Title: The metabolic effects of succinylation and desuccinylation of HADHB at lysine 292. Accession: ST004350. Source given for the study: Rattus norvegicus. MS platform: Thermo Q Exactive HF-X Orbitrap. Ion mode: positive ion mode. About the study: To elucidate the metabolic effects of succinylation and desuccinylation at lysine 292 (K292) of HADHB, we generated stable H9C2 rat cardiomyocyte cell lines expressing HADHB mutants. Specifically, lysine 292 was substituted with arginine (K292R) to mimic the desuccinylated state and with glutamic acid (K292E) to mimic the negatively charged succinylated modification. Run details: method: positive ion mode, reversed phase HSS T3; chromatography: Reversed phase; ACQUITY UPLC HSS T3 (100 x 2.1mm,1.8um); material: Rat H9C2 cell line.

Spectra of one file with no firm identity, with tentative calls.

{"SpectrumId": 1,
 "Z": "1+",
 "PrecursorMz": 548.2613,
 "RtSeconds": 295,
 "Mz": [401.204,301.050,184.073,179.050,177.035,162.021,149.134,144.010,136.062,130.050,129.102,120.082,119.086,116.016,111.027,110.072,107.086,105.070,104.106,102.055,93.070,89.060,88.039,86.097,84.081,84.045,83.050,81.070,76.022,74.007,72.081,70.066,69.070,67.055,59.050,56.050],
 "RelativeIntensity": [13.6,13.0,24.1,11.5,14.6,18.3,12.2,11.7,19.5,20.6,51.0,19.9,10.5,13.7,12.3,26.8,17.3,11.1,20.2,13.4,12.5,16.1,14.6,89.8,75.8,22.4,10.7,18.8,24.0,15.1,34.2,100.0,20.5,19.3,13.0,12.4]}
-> Low-mass fragments fit 149.134 C11H17+, 136.062 C5H6N5+, 130.050 C5H8NO3+, 120.082 C8H10N+, 119.086 C9H11+, 110.072 C5H8N3+, 107.086 C8H11+, 105.070 C8H9+, 102.055 C4H8NO2+, 93.070 C7H9+, 89.060 C4H9O2+, 88.039 C3H6NO2+, 86.097 C5H12N+, 84.081 C5H10N+, 84.045 C4H6NO+, 81.070 C6H9+, 72.081 C4H10N+, 70.066 C4H8N+, 69.070 C5H9+, 67.055 C5H7+, 59.050 C3H7O+, 56.050 C3H6N+. Formula: undetermined. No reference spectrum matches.

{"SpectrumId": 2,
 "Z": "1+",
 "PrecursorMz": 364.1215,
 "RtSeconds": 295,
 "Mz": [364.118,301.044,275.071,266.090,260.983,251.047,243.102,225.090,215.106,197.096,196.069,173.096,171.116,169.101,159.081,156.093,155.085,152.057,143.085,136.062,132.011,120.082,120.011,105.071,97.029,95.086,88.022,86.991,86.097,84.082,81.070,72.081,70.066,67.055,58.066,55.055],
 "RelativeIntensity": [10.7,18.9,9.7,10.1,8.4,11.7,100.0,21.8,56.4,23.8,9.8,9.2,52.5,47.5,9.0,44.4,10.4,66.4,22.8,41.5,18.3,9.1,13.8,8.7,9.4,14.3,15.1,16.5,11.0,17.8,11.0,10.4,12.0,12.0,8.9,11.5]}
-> Low-mass fragments fit 136.062 C5H6N5+, 120.082 C8H10N+, 97.029 C5H5O2+, 95.086 C7H11+, 86.097 C5H12N+, 84.082 C5H10N+, 81.070 C6H9+, 72.081 C4H10N+, 70.066 C4H8N+, 67.055 C5H7+, 58.066 C3H8N+, 55.055 C4H7+. Formula: undetermined. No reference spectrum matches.

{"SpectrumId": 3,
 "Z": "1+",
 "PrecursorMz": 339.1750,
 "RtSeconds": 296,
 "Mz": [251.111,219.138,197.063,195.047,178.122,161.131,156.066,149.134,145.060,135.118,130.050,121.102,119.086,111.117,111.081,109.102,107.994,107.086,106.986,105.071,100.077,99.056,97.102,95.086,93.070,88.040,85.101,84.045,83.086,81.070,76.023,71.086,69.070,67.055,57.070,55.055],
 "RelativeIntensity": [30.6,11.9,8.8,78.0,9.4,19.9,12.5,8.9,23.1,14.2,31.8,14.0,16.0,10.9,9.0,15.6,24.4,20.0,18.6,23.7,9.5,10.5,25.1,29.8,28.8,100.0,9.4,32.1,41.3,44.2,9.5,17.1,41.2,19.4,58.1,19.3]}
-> Low-mass fragments fit 156.066 C7H10NO3+, 149.134 C11H17+, 135.118 C10H15+, 130.050 C5H8NO3+, 121.102 C9H13+, 119.086 C9H11+, 111.117 C8H15+, 111.081 C7H11O+, 109.102 C8H13+, 107.086 C8H11+, 105.071 C8H9+, 100.077 C5H10NO+, 99.056 C4H7N2O+, 97.102 C7H13+, 95.086 C7H11+, 93.070 C7H9+, 88.040 C3H6NO2+, 85.101 C6H13+, 84.045 C4H6NO+, 83.086 C6H11+, 81.070 C6H9+, 71.086 C5H11+, 69.070 C5H9+, 67.055 C5H7+, 57.070 C4H9+, 55.055 C4H7+. Formula: undetermined. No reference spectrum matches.

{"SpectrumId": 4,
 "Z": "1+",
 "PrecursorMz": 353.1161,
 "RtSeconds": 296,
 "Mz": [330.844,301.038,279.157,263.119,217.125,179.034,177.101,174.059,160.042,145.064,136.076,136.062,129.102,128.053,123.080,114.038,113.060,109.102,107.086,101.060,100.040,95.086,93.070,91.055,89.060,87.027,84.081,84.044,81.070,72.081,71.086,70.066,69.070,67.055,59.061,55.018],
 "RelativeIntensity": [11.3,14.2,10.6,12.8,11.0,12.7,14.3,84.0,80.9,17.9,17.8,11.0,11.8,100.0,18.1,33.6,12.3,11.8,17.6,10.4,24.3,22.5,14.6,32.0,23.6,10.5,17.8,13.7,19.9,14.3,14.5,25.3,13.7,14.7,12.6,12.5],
 "ann": ["","","","","","C9H7O4+ (loss of C7H14N2OS)","","C7H12NO2S+ (loss of C9H9NO3)","","","C8H10NO+","","C6H13N2O+","C6H10NS+","C8H11O+","C5H8NS+","C6H9O2+","C8H13+","C8H11+","C5H9O2+","C4H6NO2+","C7H11+","C7H9+","C7H7+","C4H9O2+","C4H7S+","C5H10N+","C4H6NO+","C6H9+","C4H10N+","C5H11+","C4H8N+","C5H9+","C5H7+","C2H7N2+","C3H3O+"]}
-> C16H21N2O5S+; most likely C16H20N2O5S as [M+H]+. No structure assigned. Estimated probability 0.73.
Possible structures for C16H20N2O5S [M+H]+ (probability): Benzylpenicilloic acid, CC1(C)SC(C(NC(=O)Cc2ccccc2)C(=O)O)NC1C(=O)O (0.40); CC1(C)C(C(=O)O)N2C(=O)C(NC(=O)Cc3ccccc3)C2[SH]1O (0.14); none of these (0.46)

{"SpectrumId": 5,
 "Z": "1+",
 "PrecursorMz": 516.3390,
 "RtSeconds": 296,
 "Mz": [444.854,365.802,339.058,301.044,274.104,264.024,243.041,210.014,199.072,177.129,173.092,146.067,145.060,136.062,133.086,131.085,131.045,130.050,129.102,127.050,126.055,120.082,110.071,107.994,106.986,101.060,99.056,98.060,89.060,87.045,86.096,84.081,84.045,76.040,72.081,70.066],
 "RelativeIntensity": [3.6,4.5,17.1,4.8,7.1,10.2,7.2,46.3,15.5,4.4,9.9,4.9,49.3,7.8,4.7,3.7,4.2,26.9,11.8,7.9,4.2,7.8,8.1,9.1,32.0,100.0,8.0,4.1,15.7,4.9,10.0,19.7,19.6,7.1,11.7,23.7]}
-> Low-mass fragments fit 136.062 C5H6N5+, 130.050 C5H8NO3+, 120.082 C8H10N+, 101.060 C5H9O2+, 99.056 C4H7N2O+, 89.060 C4H9O2+, 84.081 C5H10N+, 84.045 C4H6NO+, 76.040 C2H6NO2+, 72.081 C4H10N+, 70.066 C4H8N+. Formula: undetermined. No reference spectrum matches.

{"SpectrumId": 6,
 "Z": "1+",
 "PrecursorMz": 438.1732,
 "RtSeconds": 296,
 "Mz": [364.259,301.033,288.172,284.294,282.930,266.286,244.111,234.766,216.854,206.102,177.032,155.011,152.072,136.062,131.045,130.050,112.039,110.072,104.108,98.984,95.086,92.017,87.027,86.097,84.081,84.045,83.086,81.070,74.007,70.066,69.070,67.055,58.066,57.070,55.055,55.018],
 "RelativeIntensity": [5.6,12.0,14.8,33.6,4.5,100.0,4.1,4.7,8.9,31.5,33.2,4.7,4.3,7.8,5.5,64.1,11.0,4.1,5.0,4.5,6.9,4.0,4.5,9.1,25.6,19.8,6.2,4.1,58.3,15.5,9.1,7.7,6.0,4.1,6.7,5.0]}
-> Low-mass fragments fit 136.062 C5H6N5+, 130.050 C5H8NO3+, 112.039 C5H6NO2+, 104.108 C5H14NO+, 95.086 C7H11+, 86.097 C5H12N+, 84.081 C5H10N+, 84.045 C4H6NO+, 83.086 C6H11+, 70.066 C4H8N+, 69.070 C5H9+, 67.055 C5H7+, 58.066 C3H8N+, 55.055 C4H7+, 55.018 C3H3O+. Formula: undetermined. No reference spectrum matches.

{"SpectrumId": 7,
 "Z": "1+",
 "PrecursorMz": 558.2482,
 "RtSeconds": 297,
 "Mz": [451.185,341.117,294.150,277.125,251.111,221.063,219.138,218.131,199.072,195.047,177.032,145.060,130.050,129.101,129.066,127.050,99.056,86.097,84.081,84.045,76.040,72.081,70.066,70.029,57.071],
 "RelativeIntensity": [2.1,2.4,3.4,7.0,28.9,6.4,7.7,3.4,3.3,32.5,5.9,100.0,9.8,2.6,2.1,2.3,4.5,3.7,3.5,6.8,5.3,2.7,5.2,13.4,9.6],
 "ann": ["","","","","C14H19O2S+","","C14H19O2+","","","C8H9N3OS+•","","C5H9N2O3+","C5H8NO3+","","","","C4H7N2O+","","","C4H6NO+","C2H6NO2+","","C4H8N+","C3H4NO+","C4H9+"]}
-> Tentative composition C25H40N3O9S+. Another ion of the same compound would help confirm this. Estimated probability 0.85.

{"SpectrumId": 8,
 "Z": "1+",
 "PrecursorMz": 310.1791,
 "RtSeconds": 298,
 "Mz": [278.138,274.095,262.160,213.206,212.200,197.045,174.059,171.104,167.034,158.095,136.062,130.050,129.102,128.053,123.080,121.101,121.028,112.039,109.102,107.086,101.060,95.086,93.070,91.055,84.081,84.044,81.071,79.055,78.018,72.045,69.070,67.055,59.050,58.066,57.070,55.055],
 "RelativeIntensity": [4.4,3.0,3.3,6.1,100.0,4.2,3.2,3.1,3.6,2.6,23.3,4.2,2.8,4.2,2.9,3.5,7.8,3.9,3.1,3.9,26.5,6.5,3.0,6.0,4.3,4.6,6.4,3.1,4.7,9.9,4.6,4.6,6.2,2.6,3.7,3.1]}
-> Low-mass fragments fit 136.062 C5H6N5+, 101.060 C5H9O2+, 95.086 C7H11+, 91.055 C7H7+, 81.071 C6H9+, 59.050 C3H7O+. Formula: undetermined. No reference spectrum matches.

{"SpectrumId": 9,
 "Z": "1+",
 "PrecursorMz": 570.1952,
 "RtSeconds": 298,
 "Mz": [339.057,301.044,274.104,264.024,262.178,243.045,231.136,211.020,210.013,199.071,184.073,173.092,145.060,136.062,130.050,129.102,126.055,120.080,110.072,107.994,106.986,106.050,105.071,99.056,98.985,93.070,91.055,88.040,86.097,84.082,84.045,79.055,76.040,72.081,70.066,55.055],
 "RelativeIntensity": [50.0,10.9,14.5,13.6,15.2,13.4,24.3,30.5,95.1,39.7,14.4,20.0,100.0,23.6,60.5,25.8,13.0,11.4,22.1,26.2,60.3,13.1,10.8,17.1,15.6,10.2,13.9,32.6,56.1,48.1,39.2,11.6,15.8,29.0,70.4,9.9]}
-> Low-mass fragments fit 136.062 C5H6N5+, 130.050 C5H8NO3+, 110.072 C5H8N3+, 106.050 C3H8NO3+, 99.056 C4H7N2O+, 93.070 C7H9+, 91.055 C7H7+, 88.040 C3H6NO2+, 86.097 C5H12N+, 84.082 C5H10N+, 84.045 C4H6NO+, 79.055 C6H7+, 76.040 C2H6NO2+, 72.081 C4H10N+, 70.066 C4H8N+, 55.055 C4H7+. Formula: undetermined. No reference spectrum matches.

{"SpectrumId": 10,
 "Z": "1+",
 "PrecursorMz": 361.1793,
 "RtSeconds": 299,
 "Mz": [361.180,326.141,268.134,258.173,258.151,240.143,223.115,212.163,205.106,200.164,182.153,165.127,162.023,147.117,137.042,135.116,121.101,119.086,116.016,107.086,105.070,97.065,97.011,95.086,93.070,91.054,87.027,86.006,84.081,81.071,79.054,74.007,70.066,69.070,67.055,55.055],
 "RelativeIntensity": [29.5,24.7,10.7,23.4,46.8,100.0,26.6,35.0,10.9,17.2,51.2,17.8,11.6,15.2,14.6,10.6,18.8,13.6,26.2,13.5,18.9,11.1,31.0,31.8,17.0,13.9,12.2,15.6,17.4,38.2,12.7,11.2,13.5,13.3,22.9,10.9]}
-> Low-mass fragments fit 147.117 C11H15+, 119.086 C9H11+, 107.086 C8H11+, 105.070 C8H9+, 97.065 C6H9O+, 95.086 C7H11+, 93.070 C7H9+, 91.054 C7H7+, 84.081 C5H10N+, 81.071 C6H9+, 79.054 C6H7+, 70.066 C4H8N+, 69.070 C5H9+, 67.055 C5H7+, 55.055 C4H7+. Formula: undetermined. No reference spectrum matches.

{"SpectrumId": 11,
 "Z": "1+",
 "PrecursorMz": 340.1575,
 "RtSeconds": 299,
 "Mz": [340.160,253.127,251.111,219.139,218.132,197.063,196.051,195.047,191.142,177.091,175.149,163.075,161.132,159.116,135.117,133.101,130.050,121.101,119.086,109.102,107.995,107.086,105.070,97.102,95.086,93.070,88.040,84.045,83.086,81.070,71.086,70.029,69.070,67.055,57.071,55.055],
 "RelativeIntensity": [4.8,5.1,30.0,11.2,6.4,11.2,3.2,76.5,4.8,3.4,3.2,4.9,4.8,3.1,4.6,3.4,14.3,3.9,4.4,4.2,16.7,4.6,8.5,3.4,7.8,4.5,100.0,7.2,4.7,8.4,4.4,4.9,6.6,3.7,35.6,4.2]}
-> Low-mass fragments fit 130.050 C5H8NO3+, 105.070 C8H9+, 95.086 C7H11+, 88.040 C3H6NO2+, 84.045 C4H6NO+, 81.070 C6H9+, 69.070 C5H9+, 57.071 C4H9+. Formula: undetermined. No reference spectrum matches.

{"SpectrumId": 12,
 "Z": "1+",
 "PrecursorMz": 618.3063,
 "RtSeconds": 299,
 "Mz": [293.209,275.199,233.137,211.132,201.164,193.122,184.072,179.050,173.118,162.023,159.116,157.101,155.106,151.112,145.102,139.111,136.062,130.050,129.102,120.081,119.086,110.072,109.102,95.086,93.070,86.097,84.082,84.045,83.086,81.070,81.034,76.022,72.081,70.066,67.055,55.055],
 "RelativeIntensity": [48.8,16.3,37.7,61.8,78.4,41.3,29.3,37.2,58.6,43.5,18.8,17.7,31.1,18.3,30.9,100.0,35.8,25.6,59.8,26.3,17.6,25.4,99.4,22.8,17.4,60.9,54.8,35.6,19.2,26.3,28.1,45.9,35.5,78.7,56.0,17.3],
 "ann": ["","","C15H21S+","C10H17N3O2+•","C15H21+","C12H17O2+","C7H10N3O3+","","C9H17O3+","C5H8NO3S+","","C12H13+","","C10H15O+","C11H13+","","","C5H8NO3+","","C8H10N+","C9H11+","C5H8N3+","C8H13+","C7H11+","C7H9+","C5H12N+","C5H10N+","C4H6NO+","C6H11+","C6H9+","C5H5O+","C2H6NS+","C4H10N+","C4H8N+","C5H7+","C4H7+"]}
-> Tentative composition C28H48N3O10S+. Estimated probability 0.88.

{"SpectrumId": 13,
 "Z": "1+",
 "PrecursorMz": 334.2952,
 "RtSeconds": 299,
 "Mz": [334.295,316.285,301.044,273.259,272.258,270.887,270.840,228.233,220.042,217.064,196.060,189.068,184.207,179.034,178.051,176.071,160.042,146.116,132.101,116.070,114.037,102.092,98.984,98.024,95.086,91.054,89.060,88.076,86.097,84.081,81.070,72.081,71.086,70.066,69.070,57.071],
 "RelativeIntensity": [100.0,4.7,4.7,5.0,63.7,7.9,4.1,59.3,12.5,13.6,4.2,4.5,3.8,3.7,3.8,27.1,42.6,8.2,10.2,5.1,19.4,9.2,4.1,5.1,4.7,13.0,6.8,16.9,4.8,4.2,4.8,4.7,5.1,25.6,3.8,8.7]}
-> Tentative composition C18H40NO4+.

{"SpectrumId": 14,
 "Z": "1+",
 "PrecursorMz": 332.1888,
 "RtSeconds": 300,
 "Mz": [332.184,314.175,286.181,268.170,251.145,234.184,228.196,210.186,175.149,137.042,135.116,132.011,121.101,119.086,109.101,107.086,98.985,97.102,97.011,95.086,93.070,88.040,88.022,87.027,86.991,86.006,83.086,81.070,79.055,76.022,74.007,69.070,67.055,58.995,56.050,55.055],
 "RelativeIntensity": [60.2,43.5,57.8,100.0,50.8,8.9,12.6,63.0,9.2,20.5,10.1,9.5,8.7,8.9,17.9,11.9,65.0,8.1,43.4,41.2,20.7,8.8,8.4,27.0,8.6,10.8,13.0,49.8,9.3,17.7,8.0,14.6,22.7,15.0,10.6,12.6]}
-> Low-mass fragments fit 119.086 C9H11+, 109.101 C8H13+, 107.086 C8H11+, 97.102 C7H13+, 95.086 C7H11+, 93.070 C7H9+, 88.040 C3H6NO2+, 83.086 C6H11+, 81.070 C6H9+, 79.055 C6H7+, 69.070 C5H9+, 67.055 C5H7+. Formula: undetermined. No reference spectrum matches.

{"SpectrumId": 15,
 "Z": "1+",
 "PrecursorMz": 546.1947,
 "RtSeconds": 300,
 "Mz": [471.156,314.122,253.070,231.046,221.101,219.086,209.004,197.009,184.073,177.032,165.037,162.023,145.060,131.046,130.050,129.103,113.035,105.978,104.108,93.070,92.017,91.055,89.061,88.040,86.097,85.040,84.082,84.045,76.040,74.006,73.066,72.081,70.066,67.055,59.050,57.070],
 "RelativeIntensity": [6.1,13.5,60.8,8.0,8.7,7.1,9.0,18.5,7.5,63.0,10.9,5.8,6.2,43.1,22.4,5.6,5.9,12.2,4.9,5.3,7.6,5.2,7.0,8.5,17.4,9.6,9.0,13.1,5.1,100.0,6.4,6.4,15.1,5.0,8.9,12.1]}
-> Low-mass fragments fit 130.050 C5H8NO3+, 113.035 C4H5N2O2+, 93.070 C7H9+, 91.055 C7H7+, 89.061 C4H9O2+, 88.040 C3H6NO2+, 86.097 C5H12N+, 85.040 C3H5N2O+, 84.082 C5H10N+, 84.045 C4H6NO+, 76.040 C2H6NO2+, 73.066 C4H9O+, 72.081 C4H10N+, 70.066 C4H8N+, 57.070 C4H9+. Formula: undetermined. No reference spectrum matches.
